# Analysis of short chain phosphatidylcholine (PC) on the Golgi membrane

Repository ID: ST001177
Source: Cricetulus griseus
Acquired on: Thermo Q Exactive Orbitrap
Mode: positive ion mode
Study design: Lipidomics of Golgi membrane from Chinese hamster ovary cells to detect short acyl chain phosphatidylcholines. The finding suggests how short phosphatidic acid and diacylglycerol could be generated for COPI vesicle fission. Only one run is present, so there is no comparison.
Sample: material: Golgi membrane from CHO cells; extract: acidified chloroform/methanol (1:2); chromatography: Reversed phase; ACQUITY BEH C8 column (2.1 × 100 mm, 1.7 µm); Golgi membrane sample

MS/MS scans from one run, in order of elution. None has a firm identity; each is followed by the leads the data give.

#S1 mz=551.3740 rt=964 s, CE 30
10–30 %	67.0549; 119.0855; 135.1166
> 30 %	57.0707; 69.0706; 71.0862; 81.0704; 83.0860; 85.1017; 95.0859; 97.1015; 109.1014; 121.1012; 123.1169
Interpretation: Low-mass fragments fit 135.1166 C10H15+, 121.1012 C9H13+, 119.0855 C9H11+, 109.1014 C8H13+, 97.1015 C7H13+, 95.0859 C7H11+, 85.1017 C6H13+, 83.0860 C6H11+, 81.0704 C6H9+, 71.0862 C5H11+, 69.0706 C5H9+, 67.0549 C5H7+.

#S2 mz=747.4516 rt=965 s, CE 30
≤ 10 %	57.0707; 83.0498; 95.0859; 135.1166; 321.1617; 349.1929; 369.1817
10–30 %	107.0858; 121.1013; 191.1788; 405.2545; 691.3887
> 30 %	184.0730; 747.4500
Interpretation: Losses from the precursor: C4H8 to 691.3887. Low-mass fragments fit 135.1166 C10H15+, 121.1013 C9H13+, 107.0858 C8H11+, 95.0859 C7H11+, 83.0498 C5H7O+.

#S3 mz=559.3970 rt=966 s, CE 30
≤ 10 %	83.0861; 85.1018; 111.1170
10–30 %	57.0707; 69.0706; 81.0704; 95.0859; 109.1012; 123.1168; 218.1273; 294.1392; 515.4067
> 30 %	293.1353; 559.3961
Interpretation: C32H56NaO6+; most likely C32H56O6 as [M+Na]+. No structure assigned. Another ion of the same compound would help confirm this. Estimated probability 0.92.
Fragment ions: m/z 57.0707 C4H9+; m/z 69.0706 C5H9+; m/z 81.0704 C6H9+; m/z 83.0861 C6H11+; m/z 85.1018 C6H13+; m/z 95.0859 C7H11+; m/z 109.1012 C8H13+; m/z 111.1170 C8H15+; m/z 515.4067 C31H56NaO4+ (loss of CO2); m/z 559.3961 C32H56NaO6+ precursor

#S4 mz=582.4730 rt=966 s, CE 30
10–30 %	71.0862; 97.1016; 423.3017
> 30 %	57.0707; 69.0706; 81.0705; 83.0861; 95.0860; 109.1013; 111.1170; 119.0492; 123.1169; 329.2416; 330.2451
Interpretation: Ion formula probably C34H64NO6+. Estimated probability 0.59.
Fragment ions: m/z 57.0707 C4H9+; m/z 69.0706 C5H9+; m/z 71.0862 C5H11+; m/z 81.0705 C6H9+; m/z 83.0861 C6H11+; m/z 95.0860 C7H11+; m/z 97.1016 C7H13+; m/z 109.1013 C8H13+; m/z 111.1170 C8H15+; m/z 119.0492 C8H7O+

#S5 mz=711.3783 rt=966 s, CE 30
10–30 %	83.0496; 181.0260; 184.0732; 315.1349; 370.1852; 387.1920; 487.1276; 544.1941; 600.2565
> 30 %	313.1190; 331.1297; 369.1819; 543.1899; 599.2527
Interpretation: Low-mass fragments fit 83.0496 C5H7O+.

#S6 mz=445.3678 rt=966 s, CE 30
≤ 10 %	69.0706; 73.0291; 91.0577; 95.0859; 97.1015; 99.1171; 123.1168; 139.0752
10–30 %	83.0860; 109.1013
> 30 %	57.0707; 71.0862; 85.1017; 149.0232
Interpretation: Ion formula probably C29H49O3+. Estimated probability 0.84.
Fragment ions: m/z 57.0707 C4H9+; m/z 69.0706 C5H9+; m/z 71.0862 C5H11+; m/z 73.0291 C3H5O2+; m/z 83.0860 C6H11+; m/z 85.1017 C6H13+; m/z 95.0859 C7H11+; m/z 97.1015 C7H13+; m/z 99.1171 C7H15+; m/z 109.1013 C8H13+; m/z 139.0752 C8H11O2+; m/z 149.0232 C8H5O3+

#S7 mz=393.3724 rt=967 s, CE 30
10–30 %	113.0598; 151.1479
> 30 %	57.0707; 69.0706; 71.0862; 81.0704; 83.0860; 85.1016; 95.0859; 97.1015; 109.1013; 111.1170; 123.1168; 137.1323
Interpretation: Low-mass fragments fit 151.1479 C11H19+, 137.1323 C10H17+, 113.0598 C6H9O2+, 111.1170 C8H15+, 109.1013 C8H13+, 97.1015 C7H13+, 95.0859 C7H11+, 85.1016 C6H13+, 83.0860 C6H11+, 81.0704 C6H9+, 71.0862 C5H11+, 69.0706 C5H9+.

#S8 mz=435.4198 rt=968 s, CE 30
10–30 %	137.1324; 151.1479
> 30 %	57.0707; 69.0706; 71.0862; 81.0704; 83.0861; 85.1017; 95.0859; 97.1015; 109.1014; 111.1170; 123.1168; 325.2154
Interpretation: C29H55O2+; most likely C29H54O2 as [M+H]+. No structure assigned. Estimated probability 0.73.
Fragment ions: m/z 57.0707 C4H9+; m/z 69.0706 C5H9+; m/z 71.0862 C5H11+; m/z 81.0704 C6H9+; m/z 83.0861 C6H11+; m/z 85.1017 C6H13+; m/z 95.0859 C7H11+; m/z 97.1015 C7H13+; m/z 109.1014 C8H13+; m/z 111.1170 C8H15+; m/z 137.1324 C10H17+; m/z 151.1479 C11H19+

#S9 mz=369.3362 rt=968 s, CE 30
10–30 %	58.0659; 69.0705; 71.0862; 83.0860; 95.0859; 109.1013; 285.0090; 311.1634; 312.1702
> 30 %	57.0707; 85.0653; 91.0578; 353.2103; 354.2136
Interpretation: C23H45O3+; most likely C23H44O3 as [M+H]+. No structure assigned. The spectrum may be mixed.

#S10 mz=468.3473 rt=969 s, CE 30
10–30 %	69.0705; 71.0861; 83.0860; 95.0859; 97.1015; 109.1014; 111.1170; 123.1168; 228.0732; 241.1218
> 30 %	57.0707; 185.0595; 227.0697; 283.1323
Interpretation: Ion formula probably C30H46NO3+. Estimated probability 0.61.
Fragment ions: m/z 57.0707 C4H9+; m/z 69.0705 C5H9+; m/z 71.0861 C5H11+; m/z 83.0860 C6H11+; m/z 95.0859 C7H11+; m/z 97.1015 C7H13+; m/z 109.1014 C8H13+; m/z 111.1170 C8H15+; m/z 185.0595 C12H9O2+; m/z 227.0697 C14H11O3+; m/z 241.1218 C16H17O2+

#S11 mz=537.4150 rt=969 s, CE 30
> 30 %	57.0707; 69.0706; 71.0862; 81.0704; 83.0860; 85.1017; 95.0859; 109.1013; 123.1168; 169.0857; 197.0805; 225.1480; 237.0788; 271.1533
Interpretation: Ion formula probably C32H57O6+. Estimated probability 0.59.
Fragment ions: m/z 57.0707 C4H9+; m/z 69.0706 C5H9+; m/z 71.0862 C5H11+; m/z 81.0704 C6H9+; m/z 83.0860 C6H11+; m/z 85.1017 C6H13+; m/z 95.0859 C7H11+; m/z 109.1013 C8H13+; m/z 169.0857 C9H13O3+; m/z 197.0805 C10H13O4+; m/z 225.1480 C13H21O3+

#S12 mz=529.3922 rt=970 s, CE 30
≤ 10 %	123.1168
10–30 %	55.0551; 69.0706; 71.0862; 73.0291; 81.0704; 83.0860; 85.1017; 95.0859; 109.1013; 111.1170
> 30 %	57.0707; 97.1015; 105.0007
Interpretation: Low-mass fragments fit 111.1170 C8H15+, 109.1013 C8H13+, 97.1015 C7H13+, 95.0859 C7H11+, 85.1017 C6H13+, 83.0860 C6H11+, 81.0704 C6H9+, 73.0291 C3H5O2+, 71.0862 C5H11+, 69.0706 C5H9+.

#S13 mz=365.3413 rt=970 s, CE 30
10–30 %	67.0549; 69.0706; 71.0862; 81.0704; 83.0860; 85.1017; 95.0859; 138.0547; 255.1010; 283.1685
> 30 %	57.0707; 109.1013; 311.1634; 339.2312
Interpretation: C24H45O2+; most likely C24H44O2 as [M+H]+. No structure assigned. Estimated probability 0.77.
Fragment ions: m/z 57.0707 C4H9+; m/z 67.0549 C5H7+; m/z 69.0706 C5H9+; m/z 71.0862 C5H11+; m/z 81.0704 C6H9+; m/z 83.0860 C6H11+; m/z 85.1017 C6H13+; m/z 95.0859 C7H11+; m/z 109.1013 C8H13+

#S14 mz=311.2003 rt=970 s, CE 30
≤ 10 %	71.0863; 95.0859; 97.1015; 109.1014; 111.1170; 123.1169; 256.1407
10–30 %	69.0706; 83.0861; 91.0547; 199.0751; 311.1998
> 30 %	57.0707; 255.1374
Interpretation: C21H27O2+; most likely C21H26O2 as [M+H]+. No structure assigned. Estimated probability 0.76.
Fragment ions: m/z 57.0707 C4H9+; m/z 69.0706 C5H9+; m/z 71.0863 C5H11+; m/z 83.0861 C6H11+; m/z 91.0547 C7H7+; m/z 95.0859 C7H11+; m/z 97.1015 C7H13+; m/z 109.1014 C8H13+; m/z 111.1170 C8H15+; m/z 199.0751 C13H11O2+; m/z 311.1998 C21H27O2+ precursor

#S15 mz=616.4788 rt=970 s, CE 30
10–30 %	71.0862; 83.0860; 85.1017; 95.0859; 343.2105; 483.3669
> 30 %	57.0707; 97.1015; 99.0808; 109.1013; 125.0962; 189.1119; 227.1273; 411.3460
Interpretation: Ion formula probably C34H66NO8+.
Fragment ions: m/z 57.0707 C4H9+; m/z 71.0862 C5H11+; m/z 83.0860 C6H11+; m/z 85.1017 C6H13+; m/z 95.0859 C7H11+; m/z 97.1015 C7H13+; m/z 99.0808 C6H11O+; m/z 109.1013 C8H13+; m/z 125.0962 C8H13O+; m/z 189.1119 C9H17O4+; m/z 227.1273 C12H19O4+

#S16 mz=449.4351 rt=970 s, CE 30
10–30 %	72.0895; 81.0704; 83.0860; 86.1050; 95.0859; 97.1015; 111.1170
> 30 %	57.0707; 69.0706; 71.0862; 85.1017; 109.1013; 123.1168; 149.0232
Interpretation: Low-mass fragments fit 111.1170 C8H15+, 109.1013 C8H13+, 97.1015 C7H13+, 95.0859 C7H11+, 85.1017 C6H13+, 83.0860 C6H11+, 81.0704 C6H9+, 71.0862 C5H11+, 69.0706 C5H9+. The spectrum may be mixed.

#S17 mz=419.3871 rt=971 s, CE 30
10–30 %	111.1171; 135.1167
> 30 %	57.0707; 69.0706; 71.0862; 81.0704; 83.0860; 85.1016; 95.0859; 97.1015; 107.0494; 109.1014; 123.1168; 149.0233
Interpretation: Low-mass fragments fit 135.1167 C10H15+, 111.1171 C8H15+, 109.1014 C8H13+, 107.0494 C7H7O+, 97.1015 C7H13+, 95.0859 C7H11+, 85.1016 C6H13+, 83.0860 C6H11+, 81.0704 C6H9+, 71.0862 C5H11+, 69.0706 C5H9+.

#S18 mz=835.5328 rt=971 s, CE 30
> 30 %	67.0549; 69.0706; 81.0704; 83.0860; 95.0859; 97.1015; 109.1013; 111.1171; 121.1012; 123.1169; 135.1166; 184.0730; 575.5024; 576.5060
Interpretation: Low-mass fragments fit 135.1166 C10H15+, 121.1012 C9H13+, 111.1171 C8H15+, 109.1013 C8H13+, 97.1015 C7H13+, 95.0859 C7H11+, 83.0860 C6H11+, 81.0704 C6H9+, 69.0706 C5H9+, 67.0549 C5H7+.

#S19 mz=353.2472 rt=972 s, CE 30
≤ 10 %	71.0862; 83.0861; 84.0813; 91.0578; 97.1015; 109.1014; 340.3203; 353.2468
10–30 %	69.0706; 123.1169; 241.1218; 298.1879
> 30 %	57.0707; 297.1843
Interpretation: Ion formula probably C24H33O2+. Estimated probability 0.78. The spectrum may be mixed.
Fragment ions: m/z 57.0707 C4H9+; m/z 69.0706 C5H9+; m/z 71.0862 C5H11+; m/z 83.0861 C6H11+; m/z 97.1015 C7H13+; m/z 109.1014 C8H13+; m/z 241.1218 C16H17O2+; m/z 297.1843 C20H25O2+ (loss of C4H8); m/z 353.2468 C24H33O2+ precursor

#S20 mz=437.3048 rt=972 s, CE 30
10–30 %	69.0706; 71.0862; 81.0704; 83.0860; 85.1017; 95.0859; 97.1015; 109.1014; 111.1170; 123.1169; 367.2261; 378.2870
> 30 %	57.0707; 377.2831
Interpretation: Ion formula probably C29H41O3+. Estimated probability 0.75. The spectrum may be mixed.
Fragment ions: m/z 57.0707 C4H9+; m/z 69.0706 C5H9+; m/z 71.0862 C5H11+; m/z 81.0704 C6H9+; m/z 83.0860 C6H11+; m/z 85.1017 C6H13+; m/z 95.0859 C7H11+; m/z 97.1015 C7H13+; m/z 109.1014 C8H13+; m/z 111.1170 C8H15+; m/z 367.2261 C24H31O3+ (loss of C5H10)

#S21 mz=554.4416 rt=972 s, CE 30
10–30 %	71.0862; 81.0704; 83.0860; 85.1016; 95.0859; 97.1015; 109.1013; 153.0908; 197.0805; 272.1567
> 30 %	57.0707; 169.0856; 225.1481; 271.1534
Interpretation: C32H60NO6+; most likely C32H56O6 as [M+NH4]+. No structure assigned. Estimated probability 0.97.
Fragment ions: m/z 57.0707 C4H9+; m/z 71.0862 C5H11+; m/z 81.0704 C6H9+; m/z 83.0860 C6H11+; m/z 85.1016 C6H13+; m/z 95.0859 C7H11+; m/z 97.1015 C7H13+; m/z 109.1013 C8H13+; m/z 153.0908 C9H13O2+; m/z 169.0856 C9H13O3+; m/z 197.0805 C10H13O4+; m/z 225.1481 C13H21O3+

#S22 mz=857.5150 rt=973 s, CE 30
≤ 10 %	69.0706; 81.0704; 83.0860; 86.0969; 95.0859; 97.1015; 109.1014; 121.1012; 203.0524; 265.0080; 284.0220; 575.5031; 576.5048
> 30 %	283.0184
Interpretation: The ion is C43H79NaO13P+.

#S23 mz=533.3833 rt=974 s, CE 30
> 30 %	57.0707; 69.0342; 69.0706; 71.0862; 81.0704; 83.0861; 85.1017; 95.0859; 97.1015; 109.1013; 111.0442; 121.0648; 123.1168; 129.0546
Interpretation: Ion formula probably C32H53O6+. Estimated probability 0.59.
Fragment ions: m/z 57.0707 C4H9+; m/z 69.0342 C4H5O+; m/z 69.0706 C5H9+; m/z 71.0862 C5H11+; m/z 81.0704 C6H9+; m/z 83.0861 C6H11+; m/z 85.1017 C6H13+; m/z 95.0859 C7H11+; m/z 97.1015 C7H13+; m/z 109.1013 C8H13+; m/z 111.0442 C6H7O2+; m/z 121.0648 C8H9O+; m/z 129.0546 C6H9O3+

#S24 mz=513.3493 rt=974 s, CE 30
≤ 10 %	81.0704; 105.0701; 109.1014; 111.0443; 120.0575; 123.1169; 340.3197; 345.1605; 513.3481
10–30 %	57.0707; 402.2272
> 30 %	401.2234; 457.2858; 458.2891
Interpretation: Ion formula probably C32H50O3P+. Estimated probability 0.72.
Fragment ions: m/z 57.0707 C4H9+; m/z 401.2234 C24H34O3P+; m/z 457.2858 C28H42O3P+ (loss of C4H8); m/z 513.3481 C32H50O3P+ precursor
Possible structures for C32H49O3P [M+H]+ (probability): CC(C)COp1oc2c(C(C)(C)C)cc(C(C)(C)C)cc2c2cc(C(C)(C)C)cc(C(C)(C)C)c2o1, p=12%; CCCCOp1oc2c(C(C)(C)C)cc(C(C)(C)C)cc2c2cc(C(C)(C)C)cc(C(C)(C)C)c2o1 (in silico), p=8%; CC(C)COp1oc2c(CC(C)C)cc(CC(C)C)cc2c2cc(CC(C)C)cc(CC(C)C)c2o1, p=4%; other, p=76%

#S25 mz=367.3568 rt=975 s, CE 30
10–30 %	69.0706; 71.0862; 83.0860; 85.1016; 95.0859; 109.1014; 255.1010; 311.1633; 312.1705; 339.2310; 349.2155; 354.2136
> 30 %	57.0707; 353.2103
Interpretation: C24H47O2+; most likely C24H46O2 as [M+H]+. No structure assigned. The spectrum may be mixed.

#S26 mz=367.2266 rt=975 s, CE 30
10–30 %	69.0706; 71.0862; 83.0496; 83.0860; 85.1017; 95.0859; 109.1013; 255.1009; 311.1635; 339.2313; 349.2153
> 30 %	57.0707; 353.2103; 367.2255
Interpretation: C24H31O3+; most likely C24H30O3 as [M+H]+. No structure assigned. Estimated probability 0.83.
Fragment ions: m/z 57.0707 C4H9+; m/z 69.0706 C5H9+; m/z 71.0862 C5H11+; m/z 83.0496 C5H7O+; m/z 83.0860 C6H11+; m/z 85.1017 C6H13+; m/z 95.0859 C7H11+; m/z 109.1013 C8H13+; m/z 339.2313 C23H31O2+ (loss of CO); m/z 367.2255 C24H31O3+ precursor

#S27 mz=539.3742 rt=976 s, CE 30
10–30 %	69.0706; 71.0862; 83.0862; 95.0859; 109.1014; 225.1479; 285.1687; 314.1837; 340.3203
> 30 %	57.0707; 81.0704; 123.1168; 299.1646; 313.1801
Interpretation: C29H56NaO5S+; most likely C29H56O5S as [M+Na]+. No structure assigned. Class: Carboxylic acids and derivatives. Another ion of the same compound would help confirm this. Estimated probability 0.89.
Fragment ions: m/z 57.0707 C4H9+; m/z 69.0706 C5H9+; m/z 71.0862 C5H11+; m/z 81.0704 C6H9+; m/z 83.0862 C6H11+; m/z 95.0859 C7H11+; m/z 109.1014 C8H13+; m/z 299.1646 C14H28NaO3S+

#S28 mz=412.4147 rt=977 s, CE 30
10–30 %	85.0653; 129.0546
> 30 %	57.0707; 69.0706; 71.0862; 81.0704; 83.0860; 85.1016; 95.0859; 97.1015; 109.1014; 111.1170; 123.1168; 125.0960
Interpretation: Ion formula probably C26H54NO2+. Estimated probability 0.81.
Fragment ions: m/z 57.0707 C4H9+; m/z 69.0706 C5H9+; m/z 71.0862 C5H11+; m/z 81.0704 C6H9+; m/z 83.0860 C6H11+; m/z 85.0653 C5H9O+; m/z 85.1016 C6H13+; m/z 95.0859 C7H11+; m/z 97.1015 C7H13+; m/z 109.1014 C8H13+; m/z 111.1170 C8H15+; m/z 125.0960 C8H13O+

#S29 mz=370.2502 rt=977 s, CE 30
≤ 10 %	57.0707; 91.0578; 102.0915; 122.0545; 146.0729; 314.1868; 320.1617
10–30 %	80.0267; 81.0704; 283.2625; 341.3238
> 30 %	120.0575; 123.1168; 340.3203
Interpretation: Low-mass fragments fit 102.0915 C5H12NO+, 81.0704 C6H9+.
